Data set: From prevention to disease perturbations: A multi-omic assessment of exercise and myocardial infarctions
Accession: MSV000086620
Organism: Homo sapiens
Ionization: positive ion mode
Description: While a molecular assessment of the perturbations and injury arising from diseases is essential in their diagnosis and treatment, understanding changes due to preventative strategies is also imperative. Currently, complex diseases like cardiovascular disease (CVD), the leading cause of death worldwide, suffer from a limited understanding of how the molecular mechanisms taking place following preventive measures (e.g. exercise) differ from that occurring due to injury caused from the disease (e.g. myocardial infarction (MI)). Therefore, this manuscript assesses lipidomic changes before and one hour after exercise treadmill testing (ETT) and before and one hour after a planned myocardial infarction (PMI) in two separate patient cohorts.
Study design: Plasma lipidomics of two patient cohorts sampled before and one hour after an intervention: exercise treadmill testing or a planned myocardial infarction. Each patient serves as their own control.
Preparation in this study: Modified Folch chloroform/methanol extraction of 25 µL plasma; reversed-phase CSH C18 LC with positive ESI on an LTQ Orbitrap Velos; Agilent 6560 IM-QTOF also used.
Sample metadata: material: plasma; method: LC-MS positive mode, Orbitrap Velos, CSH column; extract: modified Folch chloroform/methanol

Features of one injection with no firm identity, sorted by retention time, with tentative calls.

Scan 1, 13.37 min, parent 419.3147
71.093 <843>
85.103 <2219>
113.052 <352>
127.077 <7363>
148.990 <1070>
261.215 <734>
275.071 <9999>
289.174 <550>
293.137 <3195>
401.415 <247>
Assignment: The ion is C26H43O4+. This scan alone may not settle the call. Much of the strong signal is not assigned to this ion.

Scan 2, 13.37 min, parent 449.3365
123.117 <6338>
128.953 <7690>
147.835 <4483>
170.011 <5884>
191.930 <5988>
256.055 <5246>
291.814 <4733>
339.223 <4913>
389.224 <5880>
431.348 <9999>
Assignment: Best ion formula, uncertain: C26H45N2O4+. This scan alone may not settle the call.

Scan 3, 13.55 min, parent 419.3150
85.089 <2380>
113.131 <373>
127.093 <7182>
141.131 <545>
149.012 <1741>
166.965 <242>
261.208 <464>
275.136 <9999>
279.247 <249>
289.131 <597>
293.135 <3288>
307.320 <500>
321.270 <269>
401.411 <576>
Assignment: Best ion formula, uncertain: C26H43O4+. This scan alone may not settle the call. Much of the strong signal is not assigned to this ion.

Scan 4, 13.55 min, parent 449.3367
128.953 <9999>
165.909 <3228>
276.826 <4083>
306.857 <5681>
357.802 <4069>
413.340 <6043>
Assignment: Best ion formula, uncertain: C26H45N2O4+. This scan alone may not settle the call.

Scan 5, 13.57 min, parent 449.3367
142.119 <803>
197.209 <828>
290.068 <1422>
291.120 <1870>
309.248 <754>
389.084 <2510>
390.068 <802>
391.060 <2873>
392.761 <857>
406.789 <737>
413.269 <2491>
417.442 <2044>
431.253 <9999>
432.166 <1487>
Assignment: Best ion formula, uncertain: C26H45N2O4+. This scan alone may not settle the call. Much of the strong signal is not assigned to this ion.

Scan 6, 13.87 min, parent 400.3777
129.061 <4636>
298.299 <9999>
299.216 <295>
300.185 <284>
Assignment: Best ion formula, uncertain: C24H50NO3+. Much of the strong signal is not assigned to this ion.

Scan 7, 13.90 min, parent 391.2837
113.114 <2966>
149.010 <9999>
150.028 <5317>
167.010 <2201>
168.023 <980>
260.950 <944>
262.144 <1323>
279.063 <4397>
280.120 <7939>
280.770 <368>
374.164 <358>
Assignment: Best ion formula, uncertain: C24H39O4+. This scan alone may not settle the call. Much of the strong signal is not assigned to this ion.

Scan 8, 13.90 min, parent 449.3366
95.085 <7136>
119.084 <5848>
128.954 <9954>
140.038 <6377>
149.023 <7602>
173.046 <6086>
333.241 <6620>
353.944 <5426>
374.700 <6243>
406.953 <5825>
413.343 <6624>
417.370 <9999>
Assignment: Best ion formula, uncertain: C26H45N2O4+. This scan alone may not settle the call.
